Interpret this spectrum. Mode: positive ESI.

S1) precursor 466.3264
# main peaks, 15-100%
328.2960 / 327.2887 [C20H39O3+ (C3H10NO3P lost)] / 296.3300 [C20H42N+ (C3H7O6P lost)] / 296.2985 / 215.1776 [C16H23+] / 173.0188 / 98.9837 [H4O4P+] / 95.0829
# other peaks, 0-15%
155.0082 / 135.1180
Interpretation: Ion C23H49NO6P+, likely [M+H]+ of C23H48NO6P; structure open. A better scan would help confirm this. (p = 0.82). Retention time: 365 s.

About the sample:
Source given for the study: animalia
Instrument: maXis
Preparation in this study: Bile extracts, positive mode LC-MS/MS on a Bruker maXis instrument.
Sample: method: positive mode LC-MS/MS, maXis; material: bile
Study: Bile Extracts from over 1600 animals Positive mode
